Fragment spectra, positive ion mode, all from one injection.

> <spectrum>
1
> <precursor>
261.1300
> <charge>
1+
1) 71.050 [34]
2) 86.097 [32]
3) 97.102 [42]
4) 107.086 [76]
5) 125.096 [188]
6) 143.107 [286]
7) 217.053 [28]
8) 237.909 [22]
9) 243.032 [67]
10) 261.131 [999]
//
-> Low-mass fragments fit 107.086 C8H11+, 97.102 C7H13+, 71.050 C4H7O+. Formula: undetermined. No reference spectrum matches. Eluted at 0.9 min.

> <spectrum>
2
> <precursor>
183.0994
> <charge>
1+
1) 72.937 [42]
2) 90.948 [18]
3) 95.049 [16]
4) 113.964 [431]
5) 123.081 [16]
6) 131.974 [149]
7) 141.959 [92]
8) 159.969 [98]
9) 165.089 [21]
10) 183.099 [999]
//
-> Best ion formula, uncertain: C6H11N6O+. This scan alone may not settle the call. Eluted at 0.9 min.

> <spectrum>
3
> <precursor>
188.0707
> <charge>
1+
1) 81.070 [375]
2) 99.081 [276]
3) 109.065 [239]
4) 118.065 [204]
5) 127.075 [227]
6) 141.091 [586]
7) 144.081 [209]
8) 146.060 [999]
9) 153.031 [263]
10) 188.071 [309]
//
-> The ion is C11H10NO2+. Eluted at 0.9 min.

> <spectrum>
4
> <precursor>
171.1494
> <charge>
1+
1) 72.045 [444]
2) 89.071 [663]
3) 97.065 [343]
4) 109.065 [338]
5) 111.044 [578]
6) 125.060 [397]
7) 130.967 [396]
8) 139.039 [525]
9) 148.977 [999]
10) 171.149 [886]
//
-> Best ion formula, uncertain: C9H19N2O+. This scan alone may not settle the call. Some main peaks are unassigned, so the spectrum may be mixed. Eluted at 0.9 min.

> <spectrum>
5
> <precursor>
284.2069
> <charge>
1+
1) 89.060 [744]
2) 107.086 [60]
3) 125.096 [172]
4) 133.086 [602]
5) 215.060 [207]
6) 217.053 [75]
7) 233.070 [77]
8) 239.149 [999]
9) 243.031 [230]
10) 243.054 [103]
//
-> Likely formula C12H26O6 ([M+NH4]+, ion C12H30NO6+). Likely class: Organooxygen compounds. Eluted at 1.0 min.
Annotated peaks: m/z 89.060 C4H9O2+; m/z 107.086 C8H11+; m/z 239.149 C10H23O6+ (loss of C2H7N)
Structure candidates for C12H26O6 [M+NH4]+, most likely first: 3,6,9,12,15-Pentaoxaheptadecan-1-ol, CCOCCOCCOCCOCCOCCO, p=0.30; none of these, p=0.70

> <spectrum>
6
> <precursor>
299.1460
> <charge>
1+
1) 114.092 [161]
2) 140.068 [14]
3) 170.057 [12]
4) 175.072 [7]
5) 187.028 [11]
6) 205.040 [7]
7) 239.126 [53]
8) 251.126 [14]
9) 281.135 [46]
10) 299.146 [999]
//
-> Best ion formula, uncertain: C13H24NaO6+. This scan alone may not settle the call. Eluted at 1.0 min.

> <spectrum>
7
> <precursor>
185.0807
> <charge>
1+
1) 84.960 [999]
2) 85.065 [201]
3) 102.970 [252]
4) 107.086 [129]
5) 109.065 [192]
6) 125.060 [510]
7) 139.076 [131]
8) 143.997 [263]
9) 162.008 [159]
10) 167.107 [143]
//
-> Likely formula C9H12O4 ([M+H]+, ion C9H13O4+). Some main peaks are unassigned, so the spectrum may be mixed. Eluted at 1.0 min.

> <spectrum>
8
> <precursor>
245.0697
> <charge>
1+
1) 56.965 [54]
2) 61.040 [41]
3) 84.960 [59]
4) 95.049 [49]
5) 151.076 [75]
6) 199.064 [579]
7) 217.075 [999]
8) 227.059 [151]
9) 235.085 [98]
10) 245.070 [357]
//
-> Likely metal adduct ion. Eluted at 1.0 min.

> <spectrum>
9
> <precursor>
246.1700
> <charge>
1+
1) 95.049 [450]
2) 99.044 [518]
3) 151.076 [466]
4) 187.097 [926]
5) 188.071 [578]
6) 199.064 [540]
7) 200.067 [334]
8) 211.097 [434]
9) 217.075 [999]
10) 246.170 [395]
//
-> Likely formula C12H24NO4 ([M]+, ion C12H24NO4+). Eluted at 1.0 min.

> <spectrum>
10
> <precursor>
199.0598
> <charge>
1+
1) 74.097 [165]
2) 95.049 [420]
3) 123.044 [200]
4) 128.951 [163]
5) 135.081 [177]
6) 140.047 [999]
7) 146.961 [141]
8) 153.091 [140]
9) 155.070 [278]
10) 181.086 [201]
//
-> Tentatively Syringic acid, COc1cc(C(=O)O)cc(OC)c1O or a related isomer (C9H10O5, [M+H]+). Likely class: Benzene and substituted derivatives. Eluted at 1.1 min.
Annotated peaks: m/z 95.049 C6H7O+; m/z 123.044 C7H7O2+ (loss of C2H4O3); m/z 140.047 C7H8O3+•; m/z 155.070 C8H11O3+ (loss of CO2)
Structure candidates for C9H10O5 [M+H]+, most likely first: Syringic acid, COc1cc(C(=O)O)cc(OC)c1O, p=0.16; 3-Hydroxy-4,5-dimethoxybenzoic acid, COc1cc(C(=O)O)cc(O)c1OC, p=0.16; none of these, p=0.68

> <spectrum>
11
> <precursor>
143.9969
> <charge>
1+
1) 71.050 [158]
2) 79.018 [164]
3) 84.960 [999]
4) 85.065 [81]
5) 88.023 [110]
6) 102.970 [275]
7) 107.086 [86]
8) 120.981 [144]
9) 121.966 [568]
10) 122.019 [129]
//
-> Likely inorganic or metal-containing ion. Eluted at 1.1 min.

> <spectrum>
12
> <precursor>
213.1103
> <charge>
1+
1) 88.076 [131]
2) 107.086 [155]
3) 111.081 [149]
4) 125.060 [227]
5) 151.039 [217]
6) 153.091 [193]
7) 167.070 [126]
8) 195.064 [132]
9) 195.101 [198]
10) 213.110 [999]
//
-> Best ion formula, uncertain: C9H18NaO4+. This spectrum alone may not be enough to confirm it. Eluted at 1.1 min.

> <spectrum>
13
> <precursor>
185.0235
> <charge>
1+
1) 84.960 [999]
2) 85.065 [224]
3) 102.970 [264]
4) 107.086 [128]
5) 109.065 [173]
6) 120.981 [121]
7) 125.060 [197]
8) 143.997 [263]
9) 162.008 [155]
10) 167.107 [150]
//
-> Probably not a sample metabolite as such: calcium adduct ion, CaC6H8N3Na+. Eluted at 1.1 min.

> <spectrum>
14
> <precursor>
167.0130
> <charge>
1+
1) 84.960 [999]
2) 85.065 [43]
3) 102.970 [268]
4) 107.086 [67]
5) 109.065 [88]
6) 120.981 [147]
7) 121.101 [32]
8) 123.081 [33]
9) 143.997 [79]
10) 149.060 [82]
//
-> Likely inorganic or metal-containing ion. Eluted at 1.2 min.

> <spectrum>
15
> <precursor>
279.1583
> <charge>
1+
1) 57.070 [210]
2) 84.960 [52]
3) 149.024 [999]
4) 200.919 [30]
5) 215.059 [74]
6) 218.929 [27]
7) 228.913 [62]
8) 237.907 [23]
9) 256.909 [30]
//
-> [M+H]+ of C16H22O4; probably Diisobutyl phthalate, CC(C)COC(=O)c1ccccc1C(=O)OCC(C)C or a near isomer. Likely class: Benzene and substituted derivatives. Eluted at 1.2 min.
Annotated peaks: m/z 57.070 C4H9+; m/z 149.024 C8H5O3+
Structure candidates for C16H22O4 [M+H]+, most likely first: Dibutyl phthalate, CCCCOC(=O)c1ccccc1C(=O)OCCCC, p=0.30; Diisobutyl phthalate, CC(C)COC(=O)c1ccccc1C(=O)OCC(C)C, p=0.10; none of these, p=0.60

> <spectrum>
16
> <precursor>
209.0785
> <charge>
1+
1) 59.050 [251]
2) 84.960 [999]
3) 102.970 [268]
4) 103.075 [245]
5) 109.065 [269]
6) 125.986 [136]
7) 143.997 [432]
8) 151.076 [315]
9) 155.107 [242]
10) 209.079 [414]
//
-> The ion is C9H14NaO4+. This ion alone may not settle the call. Some main peaks are unassigned, so the spectrum may be mixed. Eluted at 1.2 min.

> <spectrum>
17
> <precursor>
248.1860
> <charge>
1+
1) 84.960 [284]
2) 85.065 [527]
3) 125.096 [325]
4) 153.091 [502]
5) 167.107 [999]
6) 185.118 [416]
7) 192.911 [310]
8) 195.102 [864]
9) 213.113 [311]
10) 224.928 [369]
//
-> Likely formula C12H22O4 ([M+NH4]+, ion C12H26NO4+). Eluted at 1.2 min.
Annotated peaks: m/z 85.065 C5H9O+; m/z 153.091 C9H13O2+ (loss of C3H13NO2); m/z 167.107 C10H15O2+ (loss of C2H11NO2); m/z 185.118 C10H17O3+ (loss of C2H9NO)

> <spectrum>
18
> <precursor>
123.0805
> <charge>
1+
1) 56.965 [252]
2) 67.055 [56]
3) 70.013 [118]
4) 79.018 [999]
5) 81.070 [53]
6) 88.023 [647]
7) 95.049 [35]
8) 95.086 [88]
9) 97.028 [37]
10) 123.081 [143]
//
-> Likely formula C8H10O ([M+H]+, ion C8H11O+). Eluted at 1.2 min.

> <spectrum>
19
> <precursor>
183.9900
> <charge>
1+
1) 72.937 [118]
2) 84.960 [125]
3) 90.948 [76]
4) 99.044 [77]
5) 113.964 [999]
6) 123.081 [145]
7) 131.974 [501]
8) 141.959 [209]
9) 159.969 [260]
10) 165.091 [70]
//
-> Formula: undetermined. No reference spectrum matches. Eluted at 1.2 min.

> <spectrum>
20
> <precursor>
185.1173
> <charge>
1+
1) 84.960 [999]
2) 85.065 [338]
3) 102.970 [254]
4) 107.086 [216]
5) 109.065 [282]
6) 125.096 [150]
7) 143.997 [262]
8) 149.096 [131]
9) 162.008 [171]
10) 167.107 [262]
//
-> Likely formula C10H16O3 ([M+H]+, ion C10H17O3+). Some main peaks are unassigned, so the spectrum may be mixed. Eluted at 1.2 min.

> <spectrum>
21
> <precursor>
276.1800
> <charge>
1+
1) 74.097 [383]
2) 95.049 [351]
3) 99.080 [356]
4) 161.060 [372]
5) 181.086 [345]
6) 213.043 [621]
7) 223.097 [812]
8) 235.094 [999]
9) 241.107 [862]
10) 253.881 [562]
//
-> The ion is C13H26NO5+. This scan alone may not settle the call. Some main peaks are unassigned, so the spectrum may be mixed. Eluted at 1.3 min.

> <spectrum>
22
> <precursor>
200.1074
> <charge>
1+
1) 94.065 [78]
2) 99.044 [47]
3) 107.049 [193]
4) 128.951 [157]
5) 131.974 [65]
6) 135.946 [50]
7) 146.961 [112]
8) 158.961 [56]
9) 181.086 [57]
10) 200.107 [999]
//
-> Likely formula C13H13NO ([M+H]+, ion C13H14NO+). Eluted at 1.3 min.

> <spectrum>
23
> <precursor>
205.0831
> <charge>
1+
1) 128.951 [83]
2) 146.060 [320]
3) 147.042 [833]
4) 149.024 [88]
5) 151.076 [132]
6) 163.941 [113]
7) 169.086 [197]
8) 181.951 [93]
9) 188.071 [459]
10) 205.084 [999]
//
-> Best ion formula, uncertain: C10H14NaO3+. Eluted at 1.3 min.
Annotated peaks: m/z 147.042 C7H8NaO2+ (loss of C3H6O); m/z 151.076 C9H11O2+ (loss of CH3NaO); m/z 169.086 C9H13O3+ (loss of CHNa); m/z 205.084 C10H14NaO3+ (precursor)

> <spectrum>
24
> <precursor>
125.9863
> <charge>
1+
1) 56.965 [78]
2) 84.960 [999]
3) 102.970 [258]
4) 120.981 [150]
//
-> Probably not a sample metabolite as such: calcium adduct ion, CaC3H4NO2+. Eluted at 1.3 min.

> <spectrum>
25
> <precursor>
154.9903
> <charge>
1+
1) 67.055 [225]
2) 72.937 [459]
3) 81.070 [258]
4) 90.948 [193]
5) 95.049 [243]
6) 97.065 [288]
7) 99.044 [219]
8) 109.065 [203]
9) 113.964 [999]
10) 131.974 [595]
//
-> Probably not a sample metabolite as such: iron adduct ion, FeC4H7N2O+. Eluted at 1.3 min.

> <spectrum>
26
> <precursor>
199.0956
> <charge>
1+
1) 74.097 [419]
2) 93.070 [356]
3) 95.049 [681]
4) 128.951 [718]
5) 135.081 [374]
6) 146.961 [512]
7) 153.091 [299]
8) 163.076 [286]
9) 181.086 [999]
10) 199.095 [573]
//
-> Neutral losses: H2O to 181.086, 2 H2O to 163.076, CH2O2 to 153.091, CH2O2 + H2O to 135.081. Low-mass fragments fit 135.081 C9H11O+, 95.049 C6H7O+, 93.070 C7H9+. Formula: undetermined. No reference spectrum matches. Eluted at 1.3 min.

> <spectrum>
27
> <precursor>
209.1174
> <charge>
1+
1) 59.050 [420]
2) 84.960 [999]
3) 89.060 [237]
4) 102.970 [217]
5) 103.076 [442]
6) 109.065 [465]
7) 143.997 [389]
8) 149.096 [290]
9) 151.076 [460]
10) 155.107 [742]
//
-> The ion is C12H17O3+. Eluted at 1.3 min.
Annotated peaks: m/z 59.050 C3H7O+; m/z 103.076 C5H11O2+; m/z 109.065 C7H9O+; m/z 149.096 C10H13O+ (loss of C2H4O2); m/z 151.076 C9H11O2+ (loss of C3H6O); m/z 155.107 C9H15O2+ (loss of C3H2O)

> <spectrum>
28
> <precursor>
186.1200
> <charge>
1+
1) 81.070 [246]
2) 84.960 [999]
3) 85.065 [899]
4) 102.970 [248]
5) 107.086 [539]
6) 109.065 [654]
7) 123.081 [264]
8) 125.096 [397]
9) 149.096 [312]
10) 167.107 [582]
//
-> Formula: undetermined. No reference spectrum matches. Eluted at 1.3 min.

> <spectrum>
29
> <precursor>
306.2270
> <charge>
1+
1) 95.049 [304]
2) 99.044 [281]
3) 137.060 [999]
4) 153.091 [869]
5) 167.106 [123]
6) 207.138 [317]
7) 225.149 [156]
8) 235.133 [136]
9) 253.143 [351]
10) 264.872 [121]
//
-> Likely formula C15H28O5 ([M+NH4]+, ion C15H32NO5+). This scan alone may not settle the call. Eluted at 1.3 min.
Annotated peaks: m/z 95.049 C6H7O+; m/z 99.044 C5H7O2+; m/z 137.060 C8H9O2+; m/z 153.091 C9H13O2+; m/z 167.106 C10H15O2+; m/z 207.138 C13H19O2+ (loss of C2H13NO3); m/z 225.149 C13H21O3+ (loss of C2H11NO2)

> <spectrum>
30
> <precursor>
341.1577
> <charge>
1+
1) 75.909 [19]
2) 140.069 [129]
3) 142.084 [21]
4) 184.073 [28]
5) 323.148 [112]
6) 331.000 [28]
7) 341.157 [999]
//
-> Best ion formula, uncertain: C15H26NaO7+. This ion alone may not settle the call. Eluted at 1.3 min.

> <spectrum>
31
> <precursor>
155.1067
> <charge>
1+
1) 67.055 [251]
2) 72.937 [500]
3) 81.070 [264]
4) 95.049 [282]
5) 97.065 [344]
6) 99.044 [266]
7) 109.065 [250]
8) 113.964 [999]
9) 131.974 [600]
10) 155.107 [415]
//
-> Likely formula C9H14O2 ([M+H]+, ion C9H15O2+). Eluted at 1.3 min.

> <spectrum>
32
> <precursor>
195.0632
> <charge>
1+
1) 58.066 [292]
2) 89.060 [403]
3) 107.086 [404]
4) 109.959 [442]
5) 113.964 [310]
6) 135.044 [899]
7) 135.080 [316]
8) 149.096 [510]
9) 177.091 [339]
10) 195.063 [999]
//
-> Low-mass fragments fit 135.080 C9H11O+, 89.060 C4H9O2+, 58.066 C3H8N+. Often a marker: 89.060 (polyethylene glycol unit); isomers are possible. Formula: undetermined. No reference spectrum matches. Eluted at 1.4 min.

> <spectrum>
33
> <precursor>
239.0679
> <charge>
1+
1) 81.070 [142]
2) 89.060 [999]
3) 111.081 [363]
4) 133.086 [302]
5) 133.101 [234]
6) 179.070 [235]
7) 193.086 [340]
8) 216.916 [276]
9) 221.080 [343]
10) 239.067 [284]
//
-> Likely formula C10H16O4 ([M+K]+, ion C10H16KO4+). Eluted at 1.4 min.
Annotated peaks: m/z 81.070 C6H9+; m/z 89.060 C4H9O2+; m/z 111.081 C7H11O+; m/z 239.067 C10H16KO4+ (precursor)

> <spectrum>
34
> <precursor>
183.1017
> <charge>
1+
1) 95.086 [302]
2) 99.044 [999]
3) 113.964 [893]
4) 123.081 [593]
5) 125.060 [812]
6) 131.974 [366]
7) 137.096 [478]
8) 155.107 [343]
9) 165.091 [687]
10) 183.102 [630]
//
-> Likely formula C10H14O3 ([M+H]+, ion C10H15O3+). Eluted at 1.4 min.
Annotated peaks: m/z 95.086 C7H11+ (loss of C3H4O3); m/z 99.044 C5H7O2+ (loss of C5H8O); m/z 125.060 C7H9O2+ (loss of C3H6O); m/z 137.096 C9H13O+ (loss of CH2O2); m/z 155.107 C9H15O2+ (loss of CO); m/z 165.091 C10H13O2+ (loss of H2O); m/z 183.102 C10H15O3+ (precursor)

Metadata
Species: Homo sapiens
Mass spectrometer: Q Exactive
Method: C18 positive ESI, Q Exactive
Clinical group: healthy
Material: nasal cavity
Extract: ethanol-water (9:1)
Dataset: Amerindians UrbanizationGradient
Tags: feces, urine, skin, urban
MassIVE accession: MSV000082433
